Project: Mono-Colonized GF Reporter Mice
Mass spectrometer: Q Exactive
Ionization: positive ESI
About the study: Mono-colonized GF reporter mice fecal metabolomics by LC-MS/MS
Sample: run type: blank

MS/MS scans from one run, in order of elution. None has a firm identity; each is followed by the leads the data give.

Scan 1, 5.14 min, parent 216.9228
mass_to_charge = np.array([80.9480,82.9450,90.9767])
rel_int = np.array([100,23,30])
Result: Likely salt cluster ion: C2O2ClF3Na3+. Confidence 0.97.

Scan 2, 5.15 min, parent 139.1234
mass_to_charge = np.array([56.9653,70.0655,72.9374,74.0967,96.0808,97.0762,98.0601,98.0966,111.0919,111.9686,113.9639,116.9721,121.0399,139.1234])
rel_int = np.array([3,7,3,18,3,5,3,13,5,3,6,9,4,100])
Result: Losses from the precursor: C2H4 to 111.0919, C3H6 to 97.0762. Ion formula probably C8H15N2+. The call may need more than this one scan. Confidence 0.73.

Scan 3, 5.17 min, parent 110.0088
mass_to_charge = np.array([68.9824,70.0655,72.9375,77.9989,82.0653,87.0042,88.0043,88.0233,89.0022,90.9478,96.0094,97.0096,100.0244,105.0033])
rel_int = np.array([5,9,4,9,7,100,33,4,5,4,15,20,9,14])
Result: Likely magnesium adduct ion: MgC3H4NO2+. Confidence 0.94.

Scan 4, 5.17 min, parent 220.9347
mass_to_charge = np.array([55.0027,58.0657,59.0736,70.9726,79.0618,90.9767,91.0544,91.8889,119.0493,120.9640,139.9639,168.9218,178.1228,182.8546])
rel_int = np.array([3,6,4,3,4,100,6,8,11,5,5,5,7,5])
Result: Reads as inorganic or metal-containing ion. Confidence 0.80.

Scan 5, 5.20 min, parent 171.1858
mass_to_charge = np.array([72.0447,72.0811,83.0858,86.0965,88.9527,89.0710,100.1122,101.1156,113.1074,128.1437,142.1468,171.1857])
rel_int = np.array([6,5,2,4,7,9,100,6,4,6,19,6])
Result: Peaks explained: 128.1437 C8H18N+, 100.1122 C6H14N+, 72.0811 C4H10N+. Ion C10H23N2+, likely [M+H]+ of C10H22N2; structure open. Confidence 0.88.
Candidates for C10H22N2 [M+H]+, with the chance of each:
N,N,N',N'-tetraethylethene-1,2-diamine, CCN(C=CN(CC)CC)CC (0.17)
not listed (0.83)

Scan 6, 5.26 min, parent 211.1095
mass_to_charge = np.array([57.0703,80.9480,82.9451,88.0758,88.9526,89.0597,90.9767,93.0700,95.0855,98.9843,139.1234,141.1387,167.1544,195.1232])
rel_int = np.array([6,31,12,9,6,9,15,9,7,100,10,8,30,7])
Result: Peaks explained: 98.9843 H4O4P+, 95.0855 C7H11+, 93.0700 C7H9+, 57.0703 C4H9+. Tentatively Di-n-butyl phosphate, CCCCOP(=O)(O)OCCCC or a related isomer (C8H19O4P, [M+H]+). Class: Organic phosphoric acids and derivatives. Confidence 0.65.
Candidates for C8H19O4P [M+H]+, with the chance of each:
Di-n-butyl phosphate, CCCCOP(=O)(O)OCCCC (0.40)
2-Ethylhexyl dihydrogen phosphate, CCCCC(CC)COP(=O)(O)O (0.08)
Octyl dihydrogen phosphate, CCCCCCCCOP(=O)(O)O (0.06)
not listed (0.46)

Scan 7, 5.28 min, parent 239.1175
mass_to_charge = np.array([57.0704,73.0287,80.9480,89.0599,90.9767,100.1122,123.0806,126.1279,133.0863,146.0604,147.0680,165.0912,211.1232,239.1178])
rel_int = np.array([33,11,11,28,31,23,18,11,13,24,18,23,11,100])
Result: Losses from the precursor: CO to 211.1232. Ion formula probably C15H15N2O+. The call may need more than this one scan.

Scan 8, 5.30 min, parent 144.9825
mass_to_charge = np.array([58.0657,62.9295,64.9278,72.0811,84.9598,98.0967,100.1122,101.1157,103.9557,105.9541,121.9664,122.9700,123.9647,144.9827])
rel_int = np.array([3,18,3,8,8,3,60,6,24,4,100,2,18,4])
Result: Reads as inorganic or metal-containing ion. Confidence 0.80.

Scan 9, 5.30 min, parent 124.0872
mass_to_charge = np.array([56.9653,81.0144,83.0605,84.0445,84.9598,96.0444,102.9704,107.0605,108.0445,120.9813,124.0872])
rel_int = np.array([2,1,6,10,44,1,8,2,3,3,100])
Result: Ion formula probably C6H10N3+. The call may need more than this one scan.

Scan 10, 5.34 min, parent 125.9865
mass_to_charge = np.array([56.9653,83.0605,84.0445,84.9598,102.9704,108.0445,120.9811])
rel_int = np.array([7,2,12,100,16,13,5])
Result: Likely calcium adduct ion: CaC3H4NO2+. Confidence 0.65.

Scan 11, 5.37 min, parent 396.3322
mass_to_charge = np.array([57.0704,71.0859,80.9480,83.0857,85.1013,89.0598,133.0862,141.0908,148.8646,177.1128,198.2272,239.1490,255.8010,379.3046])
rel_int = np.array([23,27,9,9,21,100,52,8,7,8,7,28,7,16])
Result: Tentatively 2-[2-[2-[2-(2-decoxyethoxy)ethoxy]ethoxy]ethoxy]ethanol, CCCCCCCCCCOCCOCCOCCOCCOCCO or a related isomer (C20H42O6, [M+NH4]+). Class: Organooxygen compounds. Confidence 0.50.
Candidates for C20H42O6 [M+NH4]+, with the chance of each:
2-[2-[2-[2-(2-decoxyethoxy)ethoxy]ethoxy]ethoxy]ethanol, CCCCCCCCCCOCCOCCOCCOCCOCCO (0.50)
CCCCC(C)CCCCOCCOCCOCCOCCOCCO (0.06)
CCCCCCC(C)CCOCCOCCOCCOCCOCCO (0.05)
CC(C)CCCCCCCOCCOCCOCCOCCOCCO (0.04)
CCCCCC(C)CCCOCCOCCOCCOCCOCCO (0.04)
not listed (0.31)

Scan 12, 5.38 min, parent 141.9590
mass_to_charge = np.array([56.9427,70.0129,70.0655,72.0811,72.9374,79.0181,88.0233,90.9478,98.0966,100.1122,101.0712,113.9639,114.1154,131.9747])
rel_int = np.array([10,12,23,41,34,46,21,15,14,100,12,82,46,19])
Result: Losses from the precursor: CO to 113.9639.

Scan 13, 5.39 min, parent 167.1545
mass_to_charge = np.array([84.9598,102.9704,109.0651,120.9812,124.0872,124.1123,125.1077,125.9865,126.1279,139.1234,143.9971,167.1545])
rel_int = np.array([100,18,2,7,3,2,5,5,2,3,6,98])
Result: Ion formula probably C10H19N2+. The call may need more than this one scan. Much of the strong signal is not assigned to this ion.

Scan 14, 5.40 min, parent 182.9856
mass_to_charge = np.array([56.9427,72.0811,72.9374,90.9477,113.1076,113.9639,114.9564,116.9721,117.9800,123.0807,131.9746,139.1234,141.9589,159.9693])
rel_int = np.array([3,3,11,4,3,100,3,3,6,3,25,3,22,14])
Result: Reads as inorganic or metal-containing ion. Confidence 0.80.

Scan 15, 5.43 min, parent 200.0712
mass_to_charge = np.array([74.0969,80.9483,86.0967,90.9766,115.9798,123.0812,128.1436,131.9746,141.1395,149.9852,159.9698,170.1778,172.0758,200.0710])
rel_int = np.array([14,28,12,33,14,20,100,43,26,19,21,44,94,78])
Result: Losses from the precursor: CO to 172.0758. Low-mass fragments fit 123.0812 C8H11O+.

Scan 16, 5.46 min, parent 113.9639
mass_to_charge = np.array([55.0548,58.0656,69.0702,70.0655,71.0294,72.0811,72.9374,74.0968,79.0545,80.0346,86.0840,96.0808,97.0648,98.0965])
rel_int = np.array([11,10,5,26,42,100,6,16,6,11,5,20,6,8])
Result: No annotation.

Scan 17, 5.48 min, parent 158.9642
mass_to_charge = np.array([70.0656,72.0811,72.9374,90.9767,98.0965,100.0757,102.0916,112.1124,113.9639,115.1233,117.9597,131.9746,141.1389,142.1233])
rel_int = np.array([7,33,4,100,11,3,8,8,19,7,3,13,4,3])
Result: No confident match or formula.

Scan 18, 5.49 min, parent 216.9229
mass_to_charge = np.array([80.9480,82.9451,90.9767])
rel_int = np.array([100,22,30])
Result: Likely salt cluster ion: C2O2ClF3Na3+. Confidence 0.97.

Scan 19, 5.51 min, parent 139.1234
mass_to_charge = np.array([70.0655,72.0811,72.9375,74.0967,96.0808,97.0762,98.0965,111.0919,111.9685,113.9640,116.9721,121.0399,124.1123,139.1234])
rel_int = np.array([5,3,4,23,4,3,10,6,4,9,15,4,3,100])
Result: Losses from the precursor: C2H4 to 111.0919, C3H6 to 97.0762. Ion formula probably C8H15N2+. The call may need more than this one scan. Confidence 0.73.

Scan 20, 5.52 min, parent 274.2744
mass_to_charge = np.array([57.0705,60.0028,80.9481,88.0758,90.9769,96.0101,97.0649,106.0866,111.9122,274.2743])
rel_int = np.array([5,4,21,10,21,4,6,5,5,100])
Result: Fragments: 97.0649 C6H9O+, 57.0705 C4H9+. Composition C16H36NO2+; not identified further.

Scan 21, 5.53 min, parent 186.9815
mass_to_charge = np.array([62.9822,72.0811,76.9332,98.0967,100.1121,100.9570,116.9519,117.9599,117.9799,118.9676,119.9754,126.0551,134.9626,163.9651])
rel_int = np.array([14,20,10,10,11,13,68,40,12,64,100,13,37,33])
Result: Reads as inorganic or metal-containing ion. Confidence 0.80.

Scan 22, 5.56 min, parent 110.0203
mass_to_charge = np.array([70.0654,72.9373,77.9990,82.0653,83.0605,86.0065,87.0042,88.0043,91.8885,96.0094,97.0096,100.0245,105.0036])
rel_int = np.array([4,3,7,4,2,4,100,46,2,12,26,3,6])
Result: Likely magnesium adduct ion: MgC2H4N3O+. Confidence 0.91.

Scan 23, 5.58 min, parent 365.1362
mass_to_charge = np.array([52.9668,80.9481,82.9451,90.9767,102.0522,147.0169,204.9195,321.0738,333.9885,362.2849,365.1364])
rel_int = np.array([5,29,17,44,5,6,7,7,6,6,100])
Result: Ion formula probably C20H22NaO5+. A better scan would help confirm this.

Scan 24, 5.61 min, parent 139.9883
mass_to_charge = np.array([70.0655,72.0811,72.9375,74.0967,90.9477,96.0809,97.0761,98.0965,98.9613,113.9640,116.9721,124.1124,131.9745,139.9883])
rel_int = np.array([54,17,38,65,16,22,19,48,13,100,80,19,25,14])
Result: Not annotated.

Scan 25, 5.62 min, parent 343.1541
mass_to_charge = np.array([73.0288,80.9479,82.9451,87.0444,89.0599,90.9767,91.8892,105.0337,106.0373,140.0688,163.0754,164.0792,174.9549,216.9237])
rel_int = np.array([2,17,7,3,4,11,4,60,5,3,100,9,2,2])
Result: Tentatively Di(propylene glycol) dibenzoate, CC(COCC(C)OC(=O)c1ccccc1)OC(=O)c1ccccc1 or a related isomer (C20H22O5, [M+H]+). Class: Benzene and substituted derivatives. A better scan would help confirm this. Confidence 0.68.
Candidates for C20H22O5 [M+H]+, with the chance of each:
Di(propylene glycol) dibenzoate, CC(COCC(C)OC(=O)c1ccccc1)OC(=O)c1ccccc1 (0.39)
2-(2-benzoyloxypropoxy)propyl benzoate, CC(COC(=O)c1ccccc1)OCC(C)OC(=O)c1ccccc1 (0.16)
3-(3-benzoyloxypropoxy)propyl benzoate, O=C(OCCCOCCCOC(=O)c1ccccc1)c1ccccc1 (0.11)
2-(1-benzoyloxypropan-2-yloxy)propyl benzoate, CC(COC(=O)c1ccccc1)OC(C)COC(=O)c1ccccc1 (0.05)
1-(1-benzoyloxypropoxy)propyl benzoate, CCC(OC(=O)c1ccccc1)OC(CC)OC(=O)c1ccccc1 (0.04)
not listed (0.25)

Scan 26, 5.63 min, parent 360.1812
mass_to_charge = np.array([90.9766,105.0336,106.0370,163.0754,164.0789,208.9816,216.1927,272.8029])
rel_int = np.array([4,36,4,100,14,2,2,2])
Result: Ion formula probably C20H26NO5+. A better scan would help confirm this. Confidence 0.85.

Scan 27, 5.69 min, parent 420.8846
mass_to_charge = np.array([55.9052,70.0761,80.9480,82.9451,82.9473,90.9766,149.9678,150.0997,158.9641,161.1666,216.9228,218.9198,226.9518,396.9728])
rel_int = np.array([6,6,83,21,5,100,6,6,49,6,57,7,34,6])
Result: Reads as inorganic or metal-containing ion. Confidence 0.80.

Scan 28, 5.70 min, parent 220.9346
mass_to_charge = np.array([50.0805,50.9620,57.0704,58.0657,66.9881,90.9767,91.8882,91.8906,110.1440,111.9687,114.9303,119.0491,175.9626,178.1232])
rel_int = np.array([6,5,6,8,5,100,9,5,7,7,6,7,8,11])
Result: Reads as inorganic or metal-containing ion. A better scan would help confirm this. Confidence 0.78.

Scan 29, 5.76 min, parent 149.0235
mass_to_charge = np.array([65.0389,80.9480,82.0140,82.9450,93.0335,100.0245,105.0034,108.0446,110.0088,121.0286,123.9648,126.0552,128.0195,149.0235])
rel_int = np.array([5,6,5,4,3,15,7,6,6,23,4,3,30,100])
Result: Losses from the precursor: CO to 121.0286. Composition C8H5O3+; not identified further. A better scan would help confirm this.
